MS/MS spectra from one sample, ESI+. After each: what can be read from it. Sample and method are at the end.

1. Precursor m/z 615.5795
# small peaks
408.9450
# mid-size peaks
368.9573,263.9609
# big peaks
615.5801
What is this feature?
Reads as inorganic or metal-containing ion. This scan alone may not settle the call. Eluted at 12.3 min.

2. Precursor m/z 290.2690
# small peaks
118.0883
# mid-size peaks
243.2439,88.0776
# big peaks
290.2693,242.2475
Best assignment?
C16H36NO3+; most likely C16H35NO3 as [M+H]+. No structure assigned. Eluted at 5.8 min.
Peaks: m/z 290.2693 precursor | m/z 242.2475 C15H32NO+
Candidates for C16H35NO3 [M+H]+, with the chance of each: 0.46 N,N-bis(2-hydroxyethyl)dodecan-1-amine oxide, CCCCCCCCCCCC[N+]([O-])(CCO)CCO | 0.54 other

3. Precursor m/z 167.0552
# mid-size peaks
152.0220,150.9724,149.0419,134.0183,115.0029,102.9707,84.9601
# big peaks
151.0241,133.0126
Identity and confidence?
Ion formula probably C5H11O6+. This spectrum alone may not be enough to confirm it. Eluted at 0.4 min.
Peaks: m/z 151.0241 C4H7O6+ | m/z 133.0126 C4H5O5+ | m/z 115.0029 C4H3O4+

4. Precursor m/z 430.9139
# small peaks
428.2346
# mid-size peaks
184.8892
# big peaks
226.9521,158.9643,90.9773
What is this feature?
Reads as salt cluster ion (C6H6O12Na7+). Eluted at 13.2 min.

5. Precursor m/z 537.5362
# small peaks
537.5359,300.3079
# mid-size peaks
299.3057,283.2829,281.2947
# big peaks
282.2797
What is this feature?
Ion formula probably C34H69N2O2+. This scan alone may not settle the call. Eluted at 12.0 min.

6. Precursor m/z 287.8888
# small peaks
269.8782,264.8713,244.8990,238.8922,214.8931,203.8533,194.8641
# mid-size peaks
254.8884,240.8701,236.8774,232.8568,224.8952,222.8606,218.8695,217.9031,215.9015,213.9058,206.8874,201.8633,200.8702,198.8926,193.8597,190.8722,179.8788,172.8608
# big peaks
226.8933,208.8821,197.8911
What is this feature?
Reads as inorganic or metal-containing ion. Eluted at 13.3 min.

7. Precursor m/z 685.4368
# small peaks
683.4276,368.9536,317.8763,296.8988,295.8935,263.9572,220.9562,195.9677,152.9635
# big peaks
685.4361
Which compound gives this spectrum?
Ion formula C42H63NaO4P+; adduct and structure open. Another ion of the same compound would help confirm this. Eluted at 11.7 min.

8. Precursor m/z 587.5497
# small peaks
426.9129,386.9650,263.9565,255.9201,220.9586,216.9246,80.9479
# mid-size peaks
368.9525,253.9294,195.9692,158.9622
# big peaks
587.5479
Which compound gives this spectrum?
Reads as inorganic or metal-containing ion. Eluted at 13.1 min.

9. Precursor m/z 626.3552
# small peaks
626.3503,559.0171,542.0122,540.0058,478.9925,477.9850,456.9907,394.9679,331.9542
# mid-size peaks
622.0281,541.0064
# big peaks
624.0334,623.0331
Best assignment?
Ion formula C32H52NO11+; adduct and structure open. Some main peaks are unassigned, so the spectrum may be mixed. Eluted at 4.6 min.

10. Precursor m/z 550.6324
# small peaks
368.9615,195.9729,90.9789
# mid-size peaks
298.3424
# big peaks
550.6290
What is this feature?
Reads as inorganic or metal-containing ion. Eluted at 12.4 min.

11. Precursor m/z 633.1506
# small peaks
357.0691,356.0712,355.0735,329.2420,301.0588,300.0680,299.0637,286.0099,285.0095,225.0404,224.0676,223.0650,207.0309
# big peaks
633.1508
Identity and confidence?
Reads as siloxane background ion. Eluted at 9.5 min.

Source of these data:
Instrument: maXis
Method: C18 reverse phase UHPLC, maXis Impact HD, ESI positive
Run type: blank
Dataset: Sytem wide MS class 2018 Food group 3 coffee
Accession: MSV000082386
